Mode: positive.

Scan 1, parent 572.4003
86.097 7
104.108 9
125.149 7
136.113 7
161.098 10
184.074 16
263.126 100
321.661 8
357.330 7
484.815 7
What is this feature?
The ion is C27H58NO11+. A better scan would help confirm this. It comes off at 864 s.

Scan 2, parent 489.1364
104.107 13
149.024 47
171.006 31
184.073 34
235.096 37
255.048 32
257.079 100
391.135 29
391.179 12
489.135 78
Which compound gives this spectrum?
Small ions: 104.107 C5H14NO+. It comes off at 864 s.

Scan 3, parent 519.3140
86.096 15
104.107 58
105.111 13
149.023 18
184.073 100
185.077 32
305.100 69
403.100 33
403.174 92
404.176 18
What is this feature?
Small ions: 104.107 C5H14NO+, 86.096 C5H12N+. It comes off at 866 s.

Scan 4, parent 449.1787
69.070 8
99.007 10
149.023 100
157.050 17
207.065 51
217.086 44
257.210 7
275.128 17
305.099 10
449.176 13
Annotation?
Likely formula C21H30O9 ([M+Na]+, ion C21H30NaO9+). Another ion of the same compound would help confirm this. Confidence 0.71. It comes off at 868 s.
Peak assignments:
- m/z 69.070 C5H9+
- m/z 99.007 C4H3O3+
- m/z 149.023 C8H5O3+
- m/z 157.050 C7H9O4+
- m/z 207.065 C11H11O4+
- m/z 217.086 C13H13O3+
- m/z 275.128 C16H19O4+
- m/z 305.099 C14H18NaO6+
- m/z 449.176 C21H30NaO9+ (precursor)

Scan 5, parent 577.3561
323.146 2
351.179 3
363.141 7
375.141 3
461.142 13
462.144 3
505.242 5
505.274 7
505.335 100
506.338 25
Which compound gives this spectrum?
Likely formula C27H54O11 ([M+Na]+, ion C27H54NaO11+). A better scan would help confirm this. Confidence 0.78. It comes off at 869 s.
Peak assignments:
- m/z 505.335 C24H50NaO9+ (C3H4O2 lost)
Ranked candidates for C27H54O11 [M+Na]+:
- CC(O)COC(C)COC(C)COC(C)COC(C)COC(C)COC(C)COC(C)COCCC(=O)O: 0.23
- CCCCCCCCOCCOCCOCCOCCOCCOCCOCCOCCOCCC(=O)O: 0.22
- none of these: 0.55

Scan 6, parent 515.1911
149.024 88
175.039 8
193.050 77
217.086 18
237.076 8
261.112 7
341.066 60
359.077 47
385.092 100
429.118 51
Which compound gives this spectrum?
Tentative composition C27H31O10+. Confidence 0.55. It comes off at 872 s.
Peak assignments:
- m/z 149.024 C8H5O3+
- m/z 175.039 C10H7O3+
- m/z 193.050 C10H9O4+
- m/z 217.086 C13H13O3+
- m/z 237.076 C12H13O5+
- m/z 261.112 C15H17O4+
- m/z 341.066 C18H13O7+
- m/z 359.077 C18H15O8+
- m/z 385.092 C20H17O8+
- m/z 429.118 C22H21O9+ (C5H10O lost)

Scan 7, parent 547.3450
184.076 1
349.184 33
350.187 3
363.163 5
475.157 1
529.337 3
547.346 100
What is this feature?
Likely formula C26H52O10 ([M+Na]+, ion C26H52NaO10+). Confidence 0.72. It comes off at 873 s.
Peak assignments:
- m/z 349.184 C14H30NaO8+
- m/z 363.163 C14H28NaO9+
- m/z 547.346 C26H52NaO10+ (precursor)

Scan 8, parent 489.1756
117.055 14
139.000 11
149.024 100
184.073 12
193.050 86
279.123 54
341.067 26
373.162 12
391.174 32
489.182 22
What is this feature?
Tentative composition C25H29O10+. Confidence 0.51. It comes off at 874 s.
Peak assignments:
- m/z 117.055 C5H9O3+
- m/z 149.024 C8H5O3+
- m/z 184.073 C9H12O4+•
- m/z 193.050 C10H9O4+
- m/z 279.123 C15H19O5+
- m/z 391.174 C21H27O7+ (C4H2O3 lost)

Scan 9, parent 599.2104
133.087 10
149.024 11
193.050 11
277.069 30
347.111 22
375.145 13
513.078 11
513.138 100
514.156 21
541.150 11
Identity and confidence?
Tentative composition C29H36NaO12+. A better scan would help confirm this. Confidence 0.79. It comes off at 876 s.
Peak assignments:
- m/z 149.024 C8H5O3+
- m/z 193.050 C10H9O4+
- m/z 277.069 C12H14NaO6+
- m/z 347.111 C16H20NaO7+

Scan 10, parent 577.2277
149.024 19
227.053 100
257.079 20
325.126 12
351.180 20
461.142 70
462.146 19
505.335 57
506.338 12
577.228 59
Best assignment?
Likely formula C27H38O12 ([M+Na]+, ion C27H38NaO12+). A better scan would help confirm this. Confidence 0.78. It comes off at 877 s.
Peak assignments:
- m/z 149.024 C8H5O3+
- m/z 227.053 C8H12NaO6+
- m/z 257.079 C13H14NaO4+
- m/z 325.126 C14H22NaO7+
- m/z 351.180 C19H27O6+
- m/z 461.142 C21H26NaO10+
- m/z 577.228 C27H38NaO12+ (precursor)

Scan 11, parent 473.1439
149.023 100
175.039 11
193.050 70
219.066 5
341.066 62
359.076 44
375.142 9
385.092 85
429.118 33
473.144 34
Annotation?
[M+H]+ of C24H24O10; a weak lead is O=C1OCCOCCOC(=O)c2cccc(c2)C(=O)OCCOCCOC(=O)c2cccc1c2 or something close to it. Class: Carboxylic acids and derivatives. Confidence 0.52. It comes off at 880 s.
Peak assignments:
- m/z 149.023 C8H5O3+
- m/z 175.039 C10H7O3+
- m/z 193.050 C10H9O4+
- m/z 219.066 C12H11O4+
- m/z 341.066 C18H13O7+
- m/z 359.076 C18H15O8+
- m/z 385.092 C20H17O8+ (C4H8O2 lost)
- m/z 429.118 C22H21O9+ (C2H4O lost)
- m/z 473.144 C24H25O10+ (precursor)
Ranked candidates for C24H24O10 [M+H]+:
- O=C1OCCOCCOC(=O)c2ccc(cc2)C(=O)OCCOCCOC(=O)c2ccc1cc2: 0.30
- O=C1OCCOCCOC(=O)c2cccc(c2)C(=O)OCCOCCOC(=O)c2cccc1c2: 0.10
- O=C1OCCOCCOC(=O)c2ccccc2C(=O)OCCOCCOC(=O)c2ccccc21: 0.05
- none of these: 0.55

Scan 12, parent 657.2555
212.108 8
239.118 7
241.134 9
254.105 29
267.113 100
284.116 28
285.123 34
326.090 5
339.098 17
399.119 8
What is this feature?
Tentative composition C35H37N4O9+. Confidence 0.69. It comes off at 882 s.
Peak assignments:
- m/z 212.108 C14H14NO+
- m/z 239.118 C15H15N2O+
- m/z 241.134 C15H17N2O+
- m/z 254.105 C15H14N2O2+•
- m/z 267.113 C16H15N2O2+
- m/z 284.116 C16H16N2O3+•
- m/z 285.123 C16H17N2O3+
- m/z 339.098 C18H15N2O5+
- m/z 399.119 C20H19N2O7+

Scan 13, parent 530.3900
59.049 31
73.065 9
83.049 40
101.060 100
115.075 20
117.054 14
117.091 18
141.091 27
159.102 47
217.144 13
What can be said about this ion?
Likely formula C25H52O10 ([M+NH4]+, ion C25H56NO10+). Confidence 0.82. It comes off at 884 s.
Peak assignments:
- m/z 59.049 C3H7O+
- m/z 73.065 C4H9O+
- m/z 83.049 C5H7O+
- m/z 101.060 C5H9O2+
- m/z 115.075 C6H11O2+
- m/z 117.054 C5H9O3+
- m/z 117.091 C6H13O2+
- m/z 141.091 C8H13O2+
- m/z 159.102 C8H15O3+
- m/z 217.144 C11H21O4+

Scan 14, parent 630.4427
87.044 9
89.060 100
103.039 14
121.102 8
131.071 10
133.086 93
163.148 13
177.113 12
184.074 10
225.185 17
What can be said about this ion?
[M+NH4]+ of C30H60O12; a weak lead is CCCCCCCCCC(=O)OCCOCCOCCOCCOCCOCCOCCOCCOCCOCCO or something close to it. Confidence 0.50. It comes off at 887 s.
Peak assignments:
- m/z 87.044 C4H7O2+
- m/z 89.060 C4H9O2+
- m/z 103.039 C4H7O3+
- m/z 121.102 C9H13+
- m/z 131.071 C6H11O3+
- m/z 133.086 C6H13O3+
- m/z 163.148 C12H19+
- m/z 177.113 C8H17O4+
- m/z 225.185 C14H25O2+

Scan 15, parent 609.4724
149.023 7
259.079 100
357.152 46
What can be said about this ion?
Tentative composition C36H65O7+. Another ion of the same compound would help confirm this. It comes off at 889 s.

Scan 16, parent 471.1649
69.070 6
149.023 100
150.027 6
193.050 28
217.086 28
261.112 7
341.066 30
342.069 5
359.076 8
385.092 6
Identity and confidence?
Tentative composition C25H27O9+. May be an in-source fragment. Confidence 0.56. It comes off at 892 s.
Peak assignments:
- m/z 69.070 C5H9+
- m/z 149.023 C8H5O3+
- m/z 193.050 C10H9O4+
- m/z 217.086 C13H13O3+
- m/z 261.112 C15H17O4+
- m/z 341.066 C18H13O7+
- m/z 359.076 C18H15O8+
- m/z 385.092 C20H17O8+ (C5H10O lost)

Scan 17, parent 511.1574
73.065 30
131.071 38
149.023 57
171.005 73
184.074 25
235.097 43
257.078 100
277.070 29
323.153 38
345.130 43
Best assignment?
Tentative composition C25H28NaO10+. Confidence 0.73. It comes off at 893 s.
Peak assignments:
- m/z 73.065 C4H9O+
- m/z 131.071 C6H11O3+
- m/z 149.023 C8H5O3+
- m/z 235.097 C13H15O4+
- m/z 257.078 C13H14NaO4+
- m/z 277.070 C14H13O6+
- m/z 345.130 C17H22NaO6+

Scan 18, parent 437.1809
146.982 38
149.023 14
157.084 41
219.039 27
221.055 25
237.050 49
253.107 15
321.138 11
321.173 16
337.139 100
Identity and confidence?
Tentative composition C22H29O9+. A better scan would help confirm this. Much of the strong signal is not assigned to this ion. It comes off at 894 s.

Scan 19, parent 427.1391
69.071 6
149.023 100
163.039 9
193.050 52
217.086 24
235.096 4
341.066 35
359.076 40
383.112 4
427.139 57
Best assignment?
Likely formula C23H22O8 ([M+H]+, ion C23H23O8+). Confidence 0.80. It comes off at 894 s.
Peak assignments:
- m/z 69.071 C5H9+
- m/z 149.023 C8H5O3+
- m/z 163.039 C9H7O3+
- m/z 193.050 C10H9O4+
- m/z 217.086 C13H13O3+
- m/z 235.096 C13H15O4+
- m/z 341.066 C18H13O7+ (C5H10O lost)
- m/z 359.076 C18H15O8+ (C5H8 lost)
- m/z 383.112 C21H19O7+ (C2H4O lost)
- m/z 427.139 C23H23O8+ (precursor)

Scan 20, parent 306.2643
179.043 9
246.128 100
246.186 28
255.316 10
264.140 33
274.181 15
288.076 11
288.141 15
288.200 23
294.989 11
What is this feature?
Tentative composition C16H36NO4+. A better scan would help confirm this. It comes off at 894 s.

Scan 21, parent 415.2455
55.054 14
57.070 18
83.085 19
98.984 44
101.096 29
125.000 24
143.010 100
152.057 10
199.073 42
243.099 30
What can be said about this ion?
Likely formula C18H39O8P ([M+H]+, ion C18H40O8P+). Confidence 0.99. It comes off at 896 s.
Peak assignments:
- m/z 55.054 C4H7+
- m/z 57.070 C4H9+
- m/z 83.085 C6H11+
- m/z 98.984 H4O4P+
- m/z 101.096 C6H13O+
- m/z 125.000 C2H6O4P+
- m/z 143.010 C2H8O5P+
- m/z 199.073 C6H16O5P+
- m/z 243.099 C8H20O6P+
Ranked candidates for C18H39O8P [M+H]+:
- bis(2-butoxyethyl) 2-(3-hydroxybutoxy)ethyl phosphate, CCCCOCCOP(=O)(OCCOCCCC)OCCOCCC(C)O: 0.30
- bis(2-butoxyethyl) 2-(2-hydroxybutoxy)ethyl phosphate, CCCCOCCOP(=O)(OCCOCCCC)OCCOCC(O)CC (in silico): 0.06
- bis(2-butoxyethyl) 2-(4-hydroxybutoxy)ethyl phosphate, CCCCOCCOP(=O)(OCCOCCCC)OCCOCCCCO: 0.05
- bis(2-butoxyethyl) 2-(1-hydroxybutoxy)ethyl phosphate, CCCCOCCOP(=O)(OCCOCCCC)OCCOC(O)CCC: 0.05
- none of these: 0.54

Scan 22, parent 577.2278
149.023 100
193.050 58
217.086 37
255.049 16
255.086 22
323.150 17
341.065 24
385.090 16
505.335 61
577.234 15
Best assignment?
Tentative composition C29H37O12+. Confidence 0.68. It comes off at 898 s.
Peak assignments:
- m/z 149.023 C8H5O3+
- m/z 193.050 C10H9O4+
- m/z 217.086 C13H13O3+
- m/z 255.049 C11H11O7+
- m/z 255.086 C12H15O6+
- m/z 341.065 C18H13O7+
- m/z 577.234 C29H37O12+ (precursor)

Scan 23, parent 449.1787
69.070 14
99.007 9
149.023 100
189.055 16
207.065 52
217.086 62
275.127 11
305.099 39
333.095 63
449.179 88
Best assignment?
Likely formula C21H30O9 ([M+Na]+, ion C21H30NaO9+). Another ion of the same compound would help confirm this. Confidence 0.72. It comes off at 903 s.
Peak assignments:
- m/z 69.070 C5H9+
- m/z 99.007 C4H3O3+
- m/z 149.023 C8H5O3+
- m/z 189.055 C11H9O3+
- m/z 207.065 C11H11O4+
- m/z 217.086 C13H13O3+
- m/z 275.127 C16H19O4+
- m/z 305.099 C14H18NaO6+
- m/z 333.095 C15H18NaO7+
- m/z 449.179 C21H30NaO9+ (precursor)

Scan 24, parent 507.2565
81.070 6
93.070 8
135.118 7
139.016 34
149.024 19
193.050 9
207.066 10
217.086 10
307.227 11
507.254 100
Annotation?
Tentative composition C25H40NaO9+. Another ion of the same compound would help confirm this. Confidence 0.85. It comes off at 916 s.
Peak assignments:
- m/z 81.070 C6H9+
- m/z 93.070 C7H9+
- m/z 135.118 C10H15+
- m/z 149.024 C8H5O3+
- m/z 193.050 C10H9O4+
- m/z 207.066 C11H11O4+
- m/z 217.086 C13H13O3+
- m/z 307.227 C19H31O3+
- m/z 507.254 C25H40NaO9+ (precursor)

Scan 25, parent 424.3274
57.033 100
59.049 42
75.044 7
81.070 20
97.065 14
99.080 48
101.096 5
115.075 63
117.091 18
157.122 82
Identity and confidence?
[M+NH4]+ of C21H42O7; best candidate, uncertain: C=CCOCC(C)OCC(C)OCC(C)OCC(C)OCC(C)OCC(C)O. Class: Organooxygen compounds. Confidence 0.62. It comes off at 919 s.
Peak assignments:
- m/z 57.033 C3H5O+
- m/z 59.049 C3H7O+
- m/z 75.044 C3H7O2+
- m/z 81.070 C6H9+
- m/z 97.065 C6H9O+
- m/z 99.080 C6H11O+
- m/z 101.096 C6H13O+
- m/z 115.075 C6H11O2+
- m/z 117.091 C6H13O2+
- m/z 157.122 C9H17O2+
Ranked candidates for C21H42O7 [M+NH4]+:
- C=CCOCC(C)OCC(C)OCC(C)OCC(C)OCC(C)OCC(C)O: 0.62
- C=CCOC(C)COC(C)COC(C)COC(C)COC(C)COC(C)CO (in silico): 0.03
- none of these: 0.35

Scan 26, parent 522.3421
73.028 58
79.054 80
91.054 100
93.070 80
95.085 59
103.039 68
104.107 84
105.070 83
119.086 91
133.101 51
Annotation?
Tentative composition C29H48NO7+. Confidence 0.81. It comes off at 920 s.
Peak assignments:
- m/z 73.028 C3H5O2+
- m/z 79.054 C6H7+
- m/z 91.054 C7H7+
- m/z 93.070 C7H9+
- m/z 95.085 C7H11+
- m/z 103.039 C4H7O3+
- m/z 104.107 C5H14NO+
- m/z 105.070 C8H9+
- m/z 119.086 C9H11+
- m/z 133.101 C10H13+

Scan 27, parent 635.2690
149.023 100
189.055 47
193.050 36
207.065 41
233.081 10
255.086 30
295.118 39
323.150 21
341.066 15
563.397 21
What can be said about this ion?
Likely formula C32H42O13 ([M+H]+, ion C32H43O13+). Another ion of the same compound would help confirm this. Confidence 0.89. It comes off at 921 s.
Peak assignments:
- m/z 149.023 C8H5O3+
- m/z 189.055 C11H9O3+
- m/z 193.050 C10H9O4+
- m/z 207.065 C11H11O4+
- m/z 233.081 C13H13O4+
- m/z 255.086 C12H15O6+
- m/z 295.118 C15H19O6+
- m/z 323.150 C17H23O6+
- m/z 341.066 C18H13O7+

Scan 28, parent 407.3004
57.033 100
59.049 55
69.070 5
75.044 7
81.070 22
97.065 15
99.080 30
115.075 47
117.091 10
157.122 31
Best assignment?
[M+H]+ of C21H42O7; best candidate, uncertain: C=CCOCC(C)OCC(C)OCC(C)OCC(C)OCC(C)OCC(C)O. Confidence 0.55. It comes off at 922 s.
Peak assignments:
- m/z 57.033 C3H5O+
- m/z 59.049 C3H7O+
- m/z 69.070 C5H9+
- m/z 75.044 C3H7O2+
- m/z 81.070 C6H9+
- m/z 97.065 C6H9O+
- m/z 99.080 C6H11O+
- m/z 115.075 C6H11O2+
- m/z 117.091 C6H13O2+
- m/z 157.122 C9H17O2+
Ranked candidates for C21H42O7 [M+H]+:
- C=CCOCC(C)OCC(C)OCC(C)OCC(C)OCC(C)OCC(C)O: 0.55
- none of these: 0.45

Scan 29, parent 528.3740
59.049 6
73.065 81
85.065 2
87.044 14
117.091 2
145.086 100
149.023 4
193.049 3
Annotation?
Likely formula C25H50O10 ([M+NH4]+, ion C25H54NO10+). Confidence 0.84. It comes off at 930 s.
Peak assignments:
- m/z 59.049 C3H7O+
- m/z 73.065 C4H9O+
- m/z 87.044 C4H7O2+
- m/z 145.086 C7H13O3+

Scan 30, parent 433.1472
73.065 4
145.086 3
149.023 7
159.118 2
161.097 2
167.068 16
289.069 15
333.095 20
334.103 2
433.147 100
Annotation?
Tentative composition C20H26NaO9+. Confidence 0.66. It comes off at 932 s.
Peak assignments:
- m/z 73.065 C4H9O+
- m/z 145.086 C7H13O3+
- m/z 149.023 C8H5O3+
- m/z 161.097 C11H13O+
- m/z 167.068 C7H12NaO3+
- m/z 289.069 C13H14NaO6+
- m/z 333.095 C15H18NaO7+
- m/z 433.147 C20H26NaO9+ (precursor)

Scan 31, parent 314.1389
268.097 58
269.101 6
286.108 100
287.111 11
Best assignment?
Likely Coumarin 314, CCOC(=O)c1cc2cc3c4c(c2oc1=O)CCCN4CCC3 (C18H19NO4, [M+H]+). Class: Coumarins and derivatives. Confidence 0.86. It comes off at 936 s.
Peak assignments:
- m/z 268.097 C16H14NO3+ (C2H6O lost)
- m/z 286.108 C16H16NO4+ (C2H4 lost)
Ranked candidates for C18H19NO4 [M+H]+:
- Coumarin 314, CCOC(=O)c1cc2cc3c4c(c2oc1=O)CCCN4CCC3: 0.86
- none of these: 0.14

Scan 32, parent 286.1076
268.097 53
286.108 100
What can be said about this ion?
Likely formula C16H15NO4 ([M+H]+, ion C16H16NO4+). Confidence 0.84. It comes off at 939 s.
Peak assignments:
- m/z 268.097 C16H14NO3+ (H2O lost)
- m/z 286.108 C16H16NO4+ (precursor)
Ranked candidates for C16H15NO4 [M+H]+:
- Coumarin 343, O=C(O)c1cc2cc3c4c(c2oc1=O)CCCN4CCC3: 0.29
- none of these: 0.71

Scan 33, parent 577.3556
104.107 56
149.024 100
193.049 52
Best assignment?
Tentative composition C33H53O6S+. Confidence 0.51. It comes off at 943 s.
Peak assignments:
- m/z 149.024 C8H5O3+
- m/z 193.049 C10H9O4+

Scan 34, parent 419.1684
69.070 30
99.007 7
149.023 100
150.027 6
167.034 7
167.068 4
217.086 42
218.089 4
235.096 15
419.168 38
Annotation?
Likely formula C20H28O8 ([M+Na]+, ion C20H28NaO8+). Another ion of the same compound would help confirm this. Confidence 0.71. It comes off at 948 s.
Peak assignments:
- m/z 69.070 C5H9+
- m/z 99.007 C4H3O3+
- m/z 149.023 C8H5O3+
- m/z 167.034 C8H7O4+
- m/z 167.068 C7H12NaO3+
- m/z 217.086 C13H13O3+
- m/z 235.096 C13H15O4+
- m/z 419.168 C20H28NaO8+ (precursor)

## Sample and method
Source given for the study: environmental samples
Mass spectrometer: Q Exactive
Preparation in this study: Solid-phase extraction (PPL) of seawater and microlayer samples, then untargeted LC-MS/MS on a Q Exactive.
Extract: solid-phase extraction (PPL)
Material: total organic matter
Setting: seaspray mesocosm
Dataset: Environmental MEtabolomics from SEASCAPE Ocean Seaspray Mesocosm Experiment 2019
